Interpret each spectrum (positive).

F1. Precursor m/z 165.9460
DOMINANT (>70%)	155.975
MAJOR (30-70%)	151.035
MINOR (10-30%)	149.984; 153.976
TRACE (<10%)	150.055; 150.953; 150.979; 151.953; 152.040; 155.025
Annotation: Likely inorganic or metal-containing ion. tR 0.4 min.

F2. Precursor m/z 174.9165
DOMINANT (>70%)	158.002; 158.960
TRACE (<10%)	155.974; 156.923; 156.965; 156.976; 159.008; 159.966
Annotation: Likely inorganic or metal-containing ion. A better scan would help confirm this. tR 0.4 min.

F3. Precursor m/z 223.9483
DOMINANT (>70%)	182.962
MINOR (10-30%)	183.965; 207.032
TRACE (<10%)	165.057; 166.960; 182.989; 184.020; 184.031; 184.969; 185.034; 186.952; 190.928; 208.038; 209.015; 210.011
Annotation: Likely inorganic or metal-containing ion. tR 0.4 min.

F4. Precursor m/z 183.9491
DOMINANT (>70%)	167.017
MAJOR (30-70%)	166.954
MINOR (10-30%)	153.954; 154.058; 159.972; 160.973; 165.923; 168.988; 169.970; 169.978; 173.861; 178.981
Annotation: Likely inorganic or metal-containing ion. tR 0.4 min.

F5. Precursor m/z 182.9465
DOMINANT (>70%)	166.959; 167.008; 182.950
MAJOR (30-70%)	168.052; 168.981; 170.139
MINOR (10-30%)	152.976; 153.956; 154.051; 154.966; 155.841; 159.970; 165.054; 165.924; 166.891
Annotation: Likely inorganic or metal-containing ion. tR 0.4 min.

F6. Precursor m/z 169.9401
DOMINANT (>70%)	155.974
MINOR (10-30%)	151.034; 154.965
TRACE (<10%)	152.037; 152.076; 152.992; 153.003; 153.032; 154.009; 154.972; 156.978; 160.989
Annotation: Likely inorganic or metal-containing ion. tR 0.4 min.

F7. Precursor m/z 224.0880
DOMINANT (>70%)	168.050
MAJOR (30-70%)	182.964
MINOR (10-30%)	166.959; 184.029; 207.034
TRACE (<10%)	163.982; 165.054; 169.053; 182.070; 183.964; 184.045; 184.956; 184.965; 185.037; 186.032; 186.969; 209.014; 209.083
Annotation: Likely inorganic or metal-containing ion. A better scan would help confirm this. tR 0.4 min.

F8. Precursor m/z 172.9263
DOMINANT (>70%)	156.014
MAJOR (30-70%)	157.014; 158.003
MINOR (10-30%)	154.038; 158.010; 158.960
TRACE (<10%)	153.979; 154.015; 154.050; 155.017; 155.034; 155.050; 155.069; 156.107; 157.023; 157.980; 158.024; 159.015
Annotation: Likely inorganic or metal-containing ion. A better scan would help confirm this. tR 0.4 min.

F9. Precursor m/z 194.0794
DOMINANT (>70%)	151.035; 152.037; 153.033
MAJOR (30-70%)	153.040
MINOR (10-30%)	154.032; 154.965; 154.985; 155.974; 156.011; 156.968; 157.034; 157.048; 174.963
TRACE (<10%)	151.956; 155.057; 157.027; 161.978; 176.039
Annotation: Likely inorganic or metal-containing ion. A better scan would help confirm this. tR 0.4 min.

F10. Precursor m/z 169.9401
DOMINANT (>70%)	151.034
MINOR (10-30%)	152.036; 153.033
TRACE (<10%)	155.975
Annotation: Likely inorganic or metal-containing ion. A better scan would help confirm this. tR 0.4 min.

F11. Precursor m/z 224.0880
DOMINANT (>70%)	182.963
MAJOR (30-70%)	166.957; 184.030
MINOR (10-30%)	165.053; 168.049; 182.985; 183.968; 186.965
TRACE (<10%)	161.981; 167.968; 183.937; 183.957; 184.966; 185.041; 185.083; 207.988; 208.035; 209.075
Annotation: Likely inorganic or metal-containing ion. A better scan would help confirm this. tR 0.4 min.

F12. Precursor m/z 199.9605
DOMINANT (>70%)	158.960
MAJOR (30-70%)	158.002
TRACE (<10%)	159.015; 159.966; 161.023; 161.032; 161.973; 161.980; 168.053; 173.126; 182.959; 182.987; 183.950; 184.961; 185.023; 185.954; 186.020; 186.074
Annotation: Likely inorganic or metal-containing ion. tR 0.4 min.

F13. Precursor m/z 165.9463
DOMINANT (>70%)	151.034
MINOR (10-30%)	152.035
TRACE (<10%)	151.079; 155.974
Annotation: Likely inorganic or metal-containing ion. A better scan would help confirm this. tR 0.4 min.

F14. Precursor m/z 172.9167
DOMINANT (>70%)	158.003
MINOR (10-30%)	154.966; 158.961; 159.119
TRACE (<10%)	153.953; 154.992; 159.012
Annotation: Likely inorganic or metal-containing ion. A better scan would help confirm this. tR 0.5 min.

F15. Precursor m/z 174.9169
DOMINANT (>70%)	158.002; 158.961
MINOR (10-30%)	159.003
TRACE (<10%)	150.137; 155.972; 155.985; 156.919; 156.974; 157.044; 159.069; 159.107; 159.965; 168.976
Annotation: Likely inorganic or metal-containing ion. A better scan would help confirm this. tR 0.5 min.

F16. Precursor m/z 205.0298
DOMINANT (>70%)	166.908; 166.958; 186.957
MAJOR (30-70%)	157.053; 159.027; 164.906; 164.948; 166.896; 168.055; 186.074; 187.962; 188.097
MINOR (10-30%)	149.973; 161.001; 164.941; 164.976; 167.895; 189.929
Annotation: Likely inorganic or metal-containing ion. tR 0.5 min.

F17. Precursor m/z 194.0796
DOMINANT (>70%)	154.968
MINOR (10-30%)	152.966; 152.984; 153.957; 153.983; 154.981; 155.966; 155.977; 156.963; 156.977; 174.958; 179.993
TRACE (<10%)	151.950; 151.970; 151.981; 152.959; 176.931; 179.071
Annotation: Likely inorganic or metal-containing ion. tR 0.5 min.

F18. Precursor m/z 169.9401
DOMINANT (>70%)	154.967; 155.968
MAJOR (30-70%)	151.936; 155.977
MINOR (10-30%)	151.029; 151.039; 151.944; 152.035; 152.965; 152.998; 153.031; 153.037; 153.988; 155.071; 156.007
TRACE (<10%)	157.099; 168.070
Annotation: Likely inorganic or metal-containing ion. A better scan would help confirm this. tR 0.6 min.

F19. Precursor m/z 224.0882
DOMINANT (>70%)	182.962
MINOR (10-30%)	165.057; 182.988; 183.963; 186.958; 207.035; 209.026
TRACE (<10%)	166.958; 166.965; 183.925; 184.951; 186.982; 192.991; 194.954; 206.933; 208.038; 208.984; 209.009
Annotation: Likely inorganic or metal-containing ion. A better scan would help confirm this. tR 0.6 min.

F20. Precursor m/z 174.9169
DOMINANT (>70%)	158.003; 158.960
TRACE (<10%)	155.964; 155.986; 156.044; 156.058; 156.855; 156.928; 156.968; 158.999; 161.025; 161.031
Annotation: Likely inorganic or metal-containing ion. A better scan would help confirm this. tR 0.6 min.

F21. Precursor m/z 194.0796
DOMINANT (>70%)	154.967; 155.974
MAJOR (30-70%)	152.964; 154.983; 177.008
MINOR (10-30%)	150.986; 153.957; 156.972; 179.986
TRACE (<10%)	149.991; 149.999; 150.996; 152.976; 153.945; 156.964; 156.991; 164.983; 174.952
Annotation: Likely inorganic or metal-containing ion. A better scan would help confirm this. tR 0.6 min.

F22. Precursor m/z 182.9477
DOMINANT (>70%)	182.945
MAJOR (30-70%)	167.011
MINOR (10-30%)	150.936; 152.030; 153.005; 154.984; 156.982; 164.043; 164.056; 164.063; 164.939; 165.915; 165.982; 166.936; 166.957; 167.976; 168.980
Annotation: Likely inorganic or metal-containing ion. tR 0.6 min.

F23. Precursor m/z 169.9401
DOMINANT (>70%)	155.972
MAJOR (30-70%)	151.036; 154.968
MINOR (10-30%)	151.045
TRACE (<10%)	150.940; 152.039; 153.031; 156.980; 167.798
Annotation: Likely inorganic or metal-containing ion. A better scan would help confirm this. tR 0.6 min.

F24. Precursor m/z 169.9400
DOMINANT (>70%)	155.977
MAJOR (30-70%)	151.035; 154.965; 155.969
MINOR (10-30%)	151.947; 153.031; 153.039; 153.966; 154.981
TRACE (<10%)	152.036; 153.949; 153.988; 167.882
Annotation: Likely inorganic or metal-containing ion. A better scan would help confirm this. tR 0.6 min.

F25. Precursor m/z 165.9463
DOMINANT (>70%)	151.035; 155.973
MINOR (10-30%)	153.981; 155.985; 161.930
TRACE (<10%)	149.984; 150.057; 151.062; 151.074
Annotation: Likely inorganic or metal-containing ion. A better scan would help confirm this. tR 0.6 min.

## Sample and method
Method: UPLC-QTOF DDA MS/MS, 1 uL injection
Run type: blank
Data set: Zostera 171106 CDWpeak 150-1200mz
Tags: seagrass
